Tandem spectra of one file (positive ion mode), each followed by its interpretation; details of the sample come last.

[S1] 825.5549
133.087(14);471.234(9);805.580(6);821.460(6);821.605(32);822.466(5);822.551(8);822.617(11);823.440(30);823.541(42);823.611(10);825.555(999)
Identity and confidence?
Tentative composition C40H82NaO15+. Another ion of the same compound would help confirm this. Observed at 377 s.

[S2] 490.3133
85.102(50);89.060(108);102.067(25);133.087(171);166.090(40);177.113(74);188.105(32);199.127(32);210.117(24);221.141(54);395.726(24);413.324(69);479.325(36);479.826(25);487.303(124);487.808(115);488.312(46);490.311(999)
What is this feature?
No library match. No confident formula. By mass alone: 89.060 C4H9O2+. Observed at 378 s.

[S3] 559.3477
125.096(338) C8H13O+;171.103(129);177.116(111);189.112(166) C9H17O4+;227.128(639) C12H19O4+;228.128(95);371.243(999) C20H35O6+;372.252(261);397.222(410) C21H33O7+;398.224(163);415.231(357) C21H35O8+;416.240(198) C21H36O8+•;417.235(88);539.333(108);541.336(401) C29H49O9+ loss of H2O;542.341(128);556.356(176);557.347(119)
Which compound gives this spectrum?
Tentative composition C29H51O10+. Observed at 369 s.

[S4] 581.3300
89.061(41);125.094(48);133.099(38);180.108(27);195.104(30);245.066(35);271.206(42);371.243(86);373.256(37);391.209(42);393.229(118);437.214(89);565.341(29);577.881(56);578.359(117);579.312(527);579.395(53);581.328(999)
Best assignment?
Ion formula C29H50NaO10+; adduct and structure open. A better scan would help confirm this. Observed at 368 s.

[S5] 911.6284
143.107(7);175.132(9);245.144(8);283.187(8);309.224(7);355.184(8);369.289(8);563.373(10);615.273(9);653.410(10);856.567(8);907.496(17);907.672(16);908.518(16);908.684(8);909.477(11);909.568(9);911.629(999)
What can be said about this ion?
Tentative composition C45H92NaO16+. Another ion of the same compound would help confirm this. Observed at 369 s.

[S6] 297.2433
81.070(273) C6H9+;93.069(191) C7H9+;95.084(217);107.083(125);109.100(514) C8H13+;123.115(230);127.110(153);131.086(131) C10H11+;135.115(140);139.114(204);169.121(479);169.155(129);209.154(125) C13H21O2+ loss of C5H12O;251.237(135) C17H31O+ loss of CH2O2;261.222(172);279.231(999) C18H31O2+ loss of H2O;280.235(299);297.242(110) C18H33O3+ (precursor)
Best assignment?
Ion formula C18H33O3+; adduct and structure open. A better scan would help confirm this. Observed at 369 s.

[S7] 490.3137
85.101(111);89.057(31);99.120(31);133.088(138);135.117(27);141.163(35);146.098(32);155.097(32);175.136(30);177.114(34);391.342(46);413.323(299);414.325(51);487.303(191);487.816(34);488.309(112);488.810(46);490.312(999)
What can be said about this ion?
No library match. No confident formula. By mass alone: 135.117 C10H15+, 85.101 C6H13+. Observed at 375 s.

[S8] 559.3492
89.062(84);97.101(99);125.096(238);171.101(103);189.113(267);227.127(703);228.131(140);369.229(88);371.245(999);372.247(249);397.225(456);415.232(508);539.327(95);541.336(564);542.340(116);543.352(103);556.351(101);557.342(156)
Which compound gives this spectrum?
Tentative composition C29H51O10+. Observed at 368 s.

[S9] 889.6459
117.091(999) C6H13O2+;159.115(74);159.137(81) C9H19O2+;175.133(839) C9H19O3+;176.134(95);177.155(83);227.126(78);233.176(525);289.206(109);291.219(130);349.260(226);407.309(118);465.350(87) C35H45+;523.400(117);541.386(99);887.504(81);887.562(108);889.647(349) C45H93O16+ (precursor)
Best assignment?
[M+H]+ of C45H92O16; best candidate, uncertain: CC(O)COC(C)COC(C)COC(C)COC(C)COC(C)COC(C)COC(C)COC(C)COC(C)COC(C)COC(C)COC(C)COC(C)COC(C)CO. A better scan would help confirm this. Observed at 371 s.
Chance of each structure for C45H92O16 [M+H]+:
- CC(O)COC(C)COC(C)COC(C)COC(C)COC(C)COC(C)COC(C)COC(C)COC(C)COC(C)COC(C)COC(C)COC(C)COC(C)CO (65%)
- other (35%)

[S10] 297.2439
95.086(275) C7H11+;123.120(113);125.095(126) C8H13O+;127.113(135);137.101(84);137.134(99);139.114(87);167.111(87);169.122(438) C10H17O2+;169.158(128) C11H21O+;183.137(999) C11H19O2+;184.140(93);209.152(117) C13H21O2+ loss of C5H12O;233.226(81) C17H29+ loss of CH2O2 + H2O;251.240(439);279.233(784);280.235(215);297.246(178)
Annotation?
Ion formula C18H33O3+; adduct and structure open. A better scan would help confirm this. Observed at 370 s.

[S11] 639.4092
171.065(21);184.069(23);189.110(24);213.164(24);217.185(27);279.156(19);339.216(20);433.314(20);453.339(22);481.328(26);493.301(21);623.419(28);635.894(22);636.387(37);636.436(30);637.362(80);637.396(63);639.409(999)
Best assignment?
Tentative composition C33H60NaO10+. A better scan would help confirm this. Observed at 372 s.

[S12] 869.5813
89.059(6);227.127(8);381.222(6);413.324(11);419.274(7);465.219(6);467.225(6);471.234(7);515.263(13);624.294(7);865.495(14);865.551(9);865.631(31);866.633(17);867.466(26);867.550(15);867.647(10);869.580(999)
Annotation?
Tentative composition C42H86NaO16+. Another ion of the same compound would help confirm this. Observed at 376 s.

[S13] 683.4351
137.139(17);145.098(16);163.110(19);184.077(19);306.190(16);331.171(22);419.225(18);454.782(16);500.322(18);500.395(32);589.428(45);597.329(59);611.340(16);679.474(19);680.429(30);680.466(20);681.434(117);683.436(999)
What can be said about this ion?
Tentative composition C37H63O11+. A better scan would help confirm this. Observed at 374 s.

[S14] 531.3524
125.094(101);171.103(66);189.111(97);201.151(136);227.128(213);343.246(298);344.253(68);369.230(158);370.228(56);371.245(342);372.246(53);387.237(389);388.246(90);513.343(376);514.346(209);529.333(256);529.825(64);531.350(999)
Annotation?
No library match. No confident formula. Observed at 367 s.

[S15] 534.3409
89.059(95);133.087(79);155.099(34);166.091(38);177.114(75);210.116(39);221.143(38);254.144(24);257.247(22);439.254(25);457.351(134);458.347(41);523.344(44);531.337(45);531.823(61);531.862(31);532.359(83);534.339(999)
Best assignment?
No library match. No confident formula. By mass alone: 89.059 C4H9O2+. Observed at 377 s.

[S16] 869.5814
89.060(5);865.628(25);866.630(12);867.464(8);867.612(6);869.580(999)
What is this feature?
Tentative composition C42H86NaO16+. Another ion of the same compound would help confirm this. Observed at 379 s.

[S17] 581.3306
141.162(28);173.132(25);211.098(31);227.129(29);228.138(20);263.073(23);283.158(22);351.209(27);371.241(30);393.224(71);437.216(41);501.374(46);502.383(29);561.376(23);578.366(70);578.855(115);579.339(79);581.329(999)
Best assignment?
Ion formula C29H50NaO10+; adduct and structure open. A better scan would help confirm this. Observed at 370 s.

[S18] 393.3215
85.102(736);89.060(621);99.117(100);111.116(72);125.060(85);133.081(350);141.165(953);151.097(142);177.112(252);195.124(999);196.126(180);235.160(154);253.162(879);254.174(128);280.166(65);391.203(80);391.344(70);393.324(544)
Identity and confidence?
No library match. No confident formula. By mass alone: 151.097 C7H11N4+, 125.060 C7H9O2+, 99.117 C7H15+, 89.060 C4H9O2+, 85.102 C6H13+. Observed at 366 s.

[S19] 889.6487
117.091(961) C6H13O2+;175.135(943);227.129(124);231.176(175);233.175(999) C12H25O4+;234.185(198);245.144(175);291.217(370) C15H31O5+;349.261(309);407.299(249) C21H43O7+;421.183(119) C22H29O8+;465.341(210) C24H49O8+;523.380(140);693.427(124) C31H65O16+;885.582(122);886.568(132);887.509(185);889.642(380) C45H93O16+ (precursor)
What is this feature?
[M+H]+ of C45H92O16; best candidate, uncertain: CC(O)COC(C)COC(C)COC(C)COC(C)COC(C)COC(C)COC(C)COC(C)COC(C)COC(C)COC(C)COC(C)COC(C)COC(C)CO. Likely class: Organooxygen compounds. A better scan would help confirm this. Observed at 370 s.
Chance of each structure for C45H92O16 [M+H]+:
- CC(O)COC(C)COC(C)COC(C)COC(C)COC(C)COC(C)COC(C)COC(C)COC(C)COC(C)COC(C)COC(C)COC(C)COC(C)CO (64%)
- other (36%)

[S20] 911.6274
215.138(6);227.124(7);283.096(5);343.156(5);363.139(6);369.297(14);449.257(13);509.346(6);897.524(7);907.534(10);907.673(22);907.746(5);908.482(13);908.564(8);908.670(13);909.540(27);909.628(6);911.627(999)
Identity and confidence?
Ion formula C45H92NaO16+; adduct and structure open. Another ion of the same compound would help confirm this. Observed at 370 s.

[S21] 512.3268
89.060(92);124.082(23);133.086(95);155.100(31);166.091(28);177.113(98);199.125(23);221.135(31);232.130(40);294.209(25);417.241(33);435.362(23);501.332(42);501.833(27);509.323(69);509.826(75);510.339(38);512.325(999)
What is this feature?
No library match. No confident formula. By mass alone: 133.086 C6H13O3+, 89.060 C4H9O2+. Observed at 377 s.

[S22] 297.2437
81.069(120) C6H9+;95.086(220) C7H11+;109.102(279);121.102(131) C9H13+;125.098(129);135.121(76);151.113(87);155.106(104) C9H15O2+;155.140(111);161.127(111);165.127(147) C11H17O+;167.144(95) C11H19O+;169.123(286);251.234(144);261.223(82);279.232(999) C18H31O2+ loss of H2O;280.234(251);297.240(202) C18H33O3+ (precursor)
Which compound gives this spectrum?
Ion formula C18H33O3+; adduct and structure open. A better scan would help confirm this. Observed at 368 s.

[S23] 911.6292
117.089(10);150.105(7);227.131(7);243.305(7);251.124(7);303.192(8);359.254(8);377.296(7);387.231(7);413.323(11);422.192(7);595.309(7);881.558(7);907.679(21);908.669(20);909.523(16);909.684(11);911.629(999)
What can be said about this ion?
Tentative composition C45H92NaO16+. Another ion of the same compound would help confirm this. Observed at 369 s.

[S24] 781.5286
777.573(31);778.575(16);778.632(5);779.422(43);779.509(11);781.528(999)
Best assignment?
Tentative composition C38H78NaO14+. Another ion of the same compound would help confirm this. Observed at 378 s.

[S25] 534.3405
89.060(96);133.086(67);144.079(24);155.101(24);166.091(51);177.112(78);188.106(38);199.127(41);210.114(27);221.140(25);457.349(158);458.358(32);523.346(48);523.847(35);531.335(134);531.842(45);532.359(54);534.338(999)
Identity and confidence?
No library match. No confident formula. By mass alone: 133.086 C6H13O3+, 89.060 C4H9O2+. Observed at 377 s.
